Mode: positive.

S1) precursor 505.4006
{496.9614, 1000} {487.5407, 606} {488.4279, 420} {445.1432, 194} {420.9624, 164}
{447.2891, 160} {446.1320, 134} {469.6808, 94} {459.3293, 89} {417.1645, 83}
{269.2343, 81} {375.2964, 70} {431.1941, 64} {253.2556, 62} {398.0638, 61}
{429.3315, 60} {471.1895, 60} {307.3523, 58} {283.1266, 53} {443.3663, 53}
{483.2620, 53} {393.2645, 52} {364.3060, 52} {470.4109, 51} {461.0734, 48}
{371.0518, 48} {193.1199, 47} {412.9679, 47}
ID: Tentative composition C30H53N2O4+. A better scan would help confirm this. Much of the strong signal is not assigned to this ion. Retention time: 1182 s.

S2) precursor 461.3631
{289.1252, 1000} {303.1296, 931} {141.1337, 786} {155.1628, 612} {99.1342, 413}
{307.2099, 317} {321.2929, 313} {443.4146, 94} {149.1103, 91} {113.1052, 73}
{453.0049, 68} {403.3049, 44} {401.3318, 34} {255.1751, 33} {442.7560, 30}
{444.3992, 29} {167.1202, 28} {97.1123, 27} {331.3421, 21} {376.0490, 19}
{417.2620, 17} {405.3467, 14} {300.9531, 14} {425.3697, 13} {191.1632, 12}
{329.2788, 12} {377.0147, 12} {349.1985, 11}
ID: The ion is C29H49O4+. A better scan would help confirm this. Much of the strong signal is not assigned to this ion. Retention time: 1186 s.

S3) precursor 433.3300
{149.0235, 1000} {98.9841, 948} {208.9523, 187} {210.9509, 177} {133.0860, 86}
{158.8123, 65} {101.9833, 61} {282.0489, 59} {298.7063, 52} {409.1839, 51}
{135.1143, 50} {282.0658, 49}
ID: Tentative composition C27H45O4+. Retention time: 1188 s.

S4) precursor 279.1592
{149.0236, 1000} [C8H5O3+ (C8H18O lost)] {279.1571, 50} [precursor] {219.1002, 16} {168.1286, 14} {106.9601, 14}
{164.9281, 14}
ID: C16H23O4+; most likely C16H22O4 as [M+H]+. No structure assigned. Likely class: Benzene and substituted derivatives. Estimated probability 0.78. Retention time: 1191 s.
Chance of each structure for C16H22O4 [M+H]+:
- Dibutyl phthalate, CCCCOC(=O)c1ccccc1C(=O)OCCCC 30%
- Octyl hydrogen phthalate, CCCCCCCCOC(=O)c1ccccc1C(=O)O 6%
- Diisobutyl phthalate, CC(C)COC(=O)c1ccccc1C(=O)OCC(C)C 6%
- none of these 58%

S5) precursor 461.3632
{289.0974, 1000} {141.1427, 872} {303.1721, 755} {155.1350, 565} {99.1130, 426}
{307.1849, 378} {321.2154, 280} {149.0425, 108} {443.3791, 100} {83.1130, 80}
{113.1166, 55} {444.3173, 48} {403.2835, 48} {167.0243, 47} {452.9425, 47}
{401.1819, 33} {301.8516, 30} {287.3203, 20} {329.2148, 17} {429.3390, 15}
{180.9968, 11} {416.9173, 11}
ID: The ion is C29H49O4+. A better scan would help confirm this. Much of the strong signal is not assigned to this ion. Retention time: 1197 s.

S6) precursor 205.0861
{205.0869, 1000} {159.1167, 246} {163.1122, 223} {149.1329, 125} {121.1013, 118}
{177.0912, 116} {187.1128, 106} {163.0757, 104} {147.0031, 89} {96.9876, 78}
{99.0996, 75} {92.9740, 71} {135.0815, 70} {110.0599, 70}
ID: Tentative composition C12H13O3+. A better scan would help confirm this. Retention time: 1198 s.

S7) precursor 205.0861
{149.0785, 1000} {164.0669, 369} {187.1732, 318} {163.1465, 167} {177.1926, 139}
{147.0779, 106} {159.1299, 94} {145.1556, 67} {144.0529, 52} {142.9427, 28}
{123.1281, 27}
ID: The ion is C12H13O3+. A better scan would help confirm this. Much of the strong signal is not assigned to this ion. Retention time: 1199 s.

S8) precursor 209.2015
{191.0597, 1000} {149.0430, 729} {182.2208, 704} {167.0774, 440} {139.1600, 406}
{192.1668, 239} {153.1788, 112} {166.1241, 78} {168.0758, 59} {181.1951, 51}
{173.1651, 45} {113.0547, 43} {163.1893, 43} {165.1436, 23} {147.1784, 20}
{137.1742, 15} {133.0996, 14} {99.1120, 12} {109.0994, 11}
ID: The ion is C13H25N2+. A better scan would help confirm this. Much of the strong signal is not assigned to this ion. Retention time: 1200 s.

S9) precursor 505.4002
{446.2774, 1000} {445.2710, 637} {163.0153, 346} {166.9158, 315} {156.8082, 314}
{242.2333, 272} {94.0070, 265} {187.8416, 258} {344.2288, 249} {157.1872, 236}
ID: Tentative composition C30H53N2O4+. A better scan would help confirm this. Retention time: 1226 s.

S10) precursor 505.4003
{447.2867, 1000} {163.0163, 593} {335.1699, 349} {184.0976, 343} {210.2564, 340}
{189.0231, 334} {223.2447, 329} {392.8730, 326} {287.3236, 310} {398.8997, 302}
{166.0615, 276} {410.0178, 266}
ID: Tentative composition C30H53N2O4+. A better scan would help confirm this. Retention time: 1233 s.

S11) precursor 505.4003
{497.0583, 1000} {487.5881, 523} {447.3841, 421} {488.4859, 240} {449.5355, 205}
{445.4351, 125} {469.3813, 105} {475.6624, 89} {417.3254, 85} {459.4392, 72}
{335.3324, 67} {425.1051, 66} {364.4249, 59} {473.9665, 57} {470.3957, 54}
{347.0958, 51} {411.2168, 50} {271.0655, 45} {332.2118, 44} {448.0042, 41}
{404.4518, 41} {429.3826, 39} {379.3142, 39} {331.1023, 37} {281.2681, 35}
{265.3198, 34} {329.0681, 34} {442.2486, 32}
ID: Tentative composition C30H53N2O4+. A better scan would help confirm this. Retention time: 1234 s.

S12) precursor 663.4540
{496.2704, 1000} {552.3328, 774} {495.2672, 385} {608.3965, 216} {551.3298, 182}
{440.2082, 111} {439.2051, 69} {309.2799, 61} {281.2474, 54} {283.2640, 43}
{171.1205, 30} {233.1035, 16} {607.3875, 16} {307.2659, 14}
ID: [M+H]+ of C42H63O4P; best candidate, uncertain: Tris(2,4-di-tert-butylphenyl)phosphate, CC(C)(C)c1ccc(OP(=O)(Oc2ccc(C(C)(C)C)cc2C(C)(C)C)Oc2ccc(C(C)(C)C)cc2C(C)(C)C)c(C(C)(C)C)c1. Retention time: 1241 s.

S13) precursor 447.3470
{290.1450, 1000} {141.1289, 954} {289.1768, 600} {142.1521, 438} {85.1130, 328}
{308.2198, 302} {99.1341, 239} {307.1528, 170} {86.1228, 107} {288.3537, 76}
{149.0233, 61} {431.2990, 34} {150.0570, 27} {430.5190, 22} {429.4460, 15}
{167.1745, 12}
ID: C28H47O4+; most likely C28H46O4 as [M+H]+. No structure assigned. Much of the strong signal is not assigned to this ion. Retention time: 1244 s.

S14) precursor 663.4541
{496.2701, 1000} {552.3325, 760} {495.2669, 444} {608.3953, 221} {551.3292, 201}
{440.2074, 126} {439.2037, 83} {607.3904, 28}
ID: [M+H]+ of C42H63O4P, probably Tris(2,4-di-tert-butylphenyl)phosphate, CC(C)(C)c1ccc(OP(=O)(Oc2ccc(C(C)(C)C)cc2C(C)(C)C)Oc2ccc(C(C)(C)C)cc2C(C)(C)C)c(C(C)(C)C)c1. Retention time: 1250 s.

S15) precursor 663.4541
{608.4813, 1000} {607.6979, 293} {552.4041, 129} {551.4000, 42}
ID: The ion is C42H64O4P+. A better scan would help confirm this. Retention time: 1251 s.

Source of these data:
Instrument: LTQ Velos ETD
Method: lipidomics LC-MS/MS positive mode
Run type: pooled QC
Study: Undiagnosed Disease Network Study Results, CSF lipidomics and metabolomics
